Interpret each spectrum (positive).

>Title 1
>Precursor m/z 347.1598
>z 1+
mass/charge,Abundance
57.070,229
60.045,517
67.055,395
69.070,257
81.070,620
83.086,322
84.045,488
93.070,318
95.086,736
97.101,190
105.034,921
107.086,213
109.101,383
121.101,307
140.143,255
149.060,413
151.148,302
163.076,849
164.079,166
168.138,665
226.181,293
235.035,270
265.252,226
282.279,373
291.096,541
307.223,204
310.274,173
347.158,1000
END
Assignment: Likely formula C14H29O6P ([M+Na]+, ion C14H29NaO6P+). A better scan would help confirm this. RT = 250 s.
Candidates for C14H29O6P [M+Na]+, with the chance of each: 0.14 CCCCOC(=O)COP(=O)(OCCCC)OCCCC (in silico); 0.86 not listed
Peak formulas, by exact mass: 347.158 C14H29NaO6P+ (precursor); 291.096 C10H21NaO6P+ (C4H8 lost); 235.035 C6H13NaO6P+; 163.076 C10H11O2+; 151.148 C11H19+; 149.060 C9H9O2+; 121.101 C9H13+; 109.101 C8H13+; 107.086 C8H11+; 105.034 C7H5O+; 97.101 C7H13+; 95.086 C7H11+; 93.070 C7H9+; 83.086 C6H11+; 81.070 C6H9+; 69.070 C5H9+; 67.055 C5H7+; 57.070 C4H9+

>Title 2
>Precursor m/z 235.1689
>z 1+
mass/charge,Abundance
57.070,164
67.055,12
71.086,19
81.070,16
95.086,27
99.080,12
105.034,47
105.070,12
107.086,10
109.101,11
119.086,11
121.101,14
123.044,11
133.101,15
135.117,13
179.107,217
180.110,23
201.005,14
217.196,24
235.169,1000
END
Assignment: [M+H]+ of C15H22O2, probably 3,5-Ditert-butyl-4-hydroxybenzaldehyde, CC(C)(C)c1cc(C=O)cc(C(C)(C)C)c1O. RT = 251 s.
Candidates for C15H22O2 [M+H]+, with the chance of each: 0.83 3,5-Ditert-butyl-4-hydroxybenzaldehyde, CC(C)(C)c1cc(C=O)cc(C(C)(C)C)c1O; 0.06 3,5-Di-tert-butylsalicylaldehyde, CC(C)(C)c1cc(C=O)c(O)c(C(C)(C)C)c1; 0.11 not listed
Peak formulas, by exact mass: 235.169 C15H23O2+ (precursor); 179.107 C11H15O2+ (*c1cc(C=O)cc(C(C)(C)C)c1O); 135.117 C10H15+; 133.101 C10H13+; 123.044 C7H7O2+; 121.101 C9H13+; 119.086 C9H11+; 109.101 C8H13+; 107.086 C8H11+; 105.070 C8H9+; 105.034 C7H5O+ benzoyl; 99.080 C6H11O+; 95.086 C7H11+; 81.070 C6H9+; 71.086 C5H11+; 67.055 C5H7+; 57.070 C4H9+ (*C(C)(C)C)

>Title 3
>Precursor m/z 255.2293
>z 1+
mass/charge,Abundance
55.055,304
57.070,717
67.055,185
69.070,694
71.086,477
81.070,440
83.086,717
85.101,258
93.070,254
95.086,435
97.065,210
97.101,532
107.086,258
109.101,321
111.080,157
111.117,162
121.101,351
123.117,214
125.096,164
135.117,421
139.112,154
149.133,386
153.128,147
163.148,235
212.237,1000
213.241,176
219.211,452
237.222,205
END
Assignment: Composition C16H31O2+; not identified further. RT = 251 s.
Peak formulas, by exact mass: 237.222 C16H29O+ (H2O lost); 219.211 C16H27+ (2 H2O lost); 153.128 C10H17O+; 139.112 C9H15O+; 135.117 C10H15+; 125.096 C8H13O+; 123.117 C9H15+; 121.101 C9H13+; 111.117 C8H15+; 111.080 C7H11O+; 109.101 C8H13+; 107.086 C8H11+; 97.101 C7H13+; 97.065 C6H9O+; 95.086 C7H11+; 93.070 C7H9+; 85.101 C6H13+; 83.086 C6H11+; 81.070 C6H9+; 71.086 C5H11+; 69.070 C5H9+; 67.055 C5H7+; 57.070 C4H9+; 55.055 C4H7+

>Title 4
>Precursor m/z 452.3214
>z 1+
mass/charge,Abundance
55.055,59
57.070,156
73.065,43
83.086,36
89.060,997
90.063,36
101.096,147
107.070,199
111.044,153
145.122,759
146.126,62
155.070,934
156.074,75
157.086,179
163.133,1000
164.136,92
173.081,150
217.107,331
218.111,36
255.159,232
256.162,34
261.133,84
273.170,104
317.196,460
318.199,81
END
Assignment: [M+NH4]+ of C22H42O8, probably Bis[2-(2-butoxyethoxy)ethyl] hexandioate, CCCCOCCOCCOC(=O)CCCCC(=O)OCCOCCOCCCC. RT = 253 s.
Candidates for C22H42O8 [M+NH4]+, with the chance of each: 0.71 Bis[2-(2-butoxyethoxy)ethyl] hexandioate, CCCCOCCOCCOC(=O)CCCCC(=O)OCCOCCOCCCC; 0.03 bis[2-(2-butoxyethoxy)ethyl] 2-propylpropanedioate, CCCCOCCOCCOC(=O)C(CCC)C(=O)OCCOCCOCCCC; 0.26 not listed
Peak formulas, by exact mass: 217.107 C10H17O5+; 173.081 C8H13O4+; 163.133 C8H19O3+ (*OCCOCCOCCCC); 157.086 C8H13O3+; 155.070 C8H11O3+; 145.122 C8H17O2+ (*CCOCCOCCCC); 111.044 C6H7O2+; 107.070 C4H11O3+; 101.096 C6H13O+ (*CCOCCCC); 89.060 C4H9O2+; 73.065 C4H9O+ (*OCCCC); 57.070 C4H9+ (*CCCC); 55.055 C4H7+

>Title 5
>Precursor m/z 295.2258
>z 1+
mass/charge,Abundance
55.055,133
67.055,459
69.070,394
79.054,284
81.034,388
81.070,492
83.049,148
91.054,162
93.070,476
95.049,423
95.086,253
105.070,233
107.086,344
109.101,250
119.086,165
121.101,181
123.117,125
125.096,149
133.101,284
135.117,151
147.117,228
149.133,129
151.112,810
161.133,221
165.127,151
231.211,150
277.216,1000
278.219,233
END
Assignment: Tentatively the lipid FA 18:3;O (C18H30O3, [M+H]+). RT = 258 s.
Peak formulas, by exact mass: 277.216 C18H29O2+ (H2O lost); 231.211 C17H27+ (CH2O2 + H2O lost); 165.127 C11H17O+; 161.133 C12H17+; 151.112 C10H15O+; 149.133 C11H17+; 147.117 C11H15+; 135.117 C10H15+; 133.101 C10H13+; 125.096 C8H13O+; 123.117 C9H15+; 121.101 C9H13+; 119.086 C9H11+; 109.101 C8H13+; 107.086 C8H11+; 105.070 C8H9+; 95.086 C7H11+; 95.049 C6H7O+; 93.070 C7H9+; 91.054 C7H7+; 83.049 C5H7O+; 81.070 C6H9+; 81.034 C5H5O+; 79.054 C6H7+; 69.070 C5H9+; 67.055 C5H7+; 55.055 C4H7+

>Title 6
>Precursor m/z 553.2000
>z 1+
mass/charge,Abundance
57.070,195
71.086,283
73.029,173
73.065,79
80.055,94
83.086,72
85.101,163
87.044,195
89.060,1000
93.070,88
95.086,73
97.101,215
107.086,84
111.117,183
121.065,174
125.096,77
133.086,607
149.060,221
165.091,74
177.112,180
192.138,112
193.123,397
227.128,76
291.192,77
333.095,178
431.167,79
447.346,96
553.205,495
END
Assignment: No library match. No confident formula. Low-mass fragments fit 111.117 C8H15+, 107.086 C8H11+, 97.101 C7H13+, 95.086 C7H11+, 93.070 C7H9+, 89.060 C4H9O2+, 87.044 C4H7O2+, 85.101 C6H13+, 83.086 C6H11+, 73.029 C3H5O2+, 71.086 C5H11+, 57.070 C4H9+. Commonly read as 89.060 (polyethylene glycol unit), though other structures fit. RT = 258 s

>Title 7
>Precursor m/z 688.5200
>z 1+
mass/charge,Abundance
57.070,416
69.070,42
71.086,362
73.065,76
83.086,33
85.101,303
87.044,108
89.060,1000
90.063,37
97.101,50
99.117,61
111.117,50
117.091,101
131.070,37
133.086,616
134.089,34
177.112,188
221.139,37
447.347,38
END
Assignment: [M+NH4]+ of C34H70O12; a weak lead is CCCCCCCCCCCCOCCOCCOCCOCCOCCOCCOCCOCCOCCOCCOCCO or something close to it. RT = 261 s.
Candidates for C34H70O12 [M+NH4]+, with the chance of each: 0.57 CCCCCCCCCCCCOCCOCCOCCOCCOCCOCCOCCOCCOCCOCCOCCO; 0.43 not listed
Peak formulas, by exact mass: 177.112 C8H17O4+; 133.086 C6H13O3+; 117.091 C6H13O2+; 111.117 C8H15+; 99.117 C7H15+; 97.101 C7H13+; 89.060 C4H9O2+; 87.044 C4H7O2+; 85.101 C6H13+; 73.065 C4H9O+; 71.086 C5H11+; 69.070 C5H9+; 57.070 C4H9+

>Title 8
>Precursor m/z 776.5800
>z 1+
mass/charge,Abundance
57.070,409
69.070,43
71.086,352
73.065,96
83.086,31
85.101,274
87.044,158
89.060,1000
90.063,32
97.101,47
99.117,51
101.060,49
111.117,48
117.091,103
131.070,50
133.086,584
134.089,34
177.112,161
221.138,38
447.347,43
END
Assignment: Likely formula C38H78O14 ([M+NH4]+, ion C38H82NO14+). RT = 261 s.
Candidates for C38H78O14 [M+NH4]+, with the chance of each: 0.30 CCCCCCCCCCCCOCCOCCOCCOCCOCCOCCOCCOCCOCCOCCOCCOCCOCCO; 0.70 not listed
Peak formulas, by exact mass: 177.112 C8H17O4+; 133.086 C6H13O3+; 131.070 C6H11O3+; 117.091 C6H13O2+; 111.117 C8H15+; 101.060 C5H9O2+; 99.117 C7H15+; 97.101 C7H13+; 89.060 C4H9O2+; 87.044 C4H7O2+; 85.101 C6H13+; 73.065 C4H9O+; 71.086 C5H11+; 69.070 C5H9+; 57.070 C4H9+

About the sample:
Organism or sample type: Homo sapiens
Instrument: Q Exactive
Study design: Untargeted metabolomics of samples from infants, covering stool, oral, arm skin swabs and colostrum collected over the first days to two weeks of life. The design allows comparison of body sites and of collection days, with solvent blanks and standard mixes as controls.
Material: oral cavity swab
Extract: ethanol-water (9:1)
Method: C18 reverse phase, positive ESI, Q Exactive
Time: day 5
MassIVE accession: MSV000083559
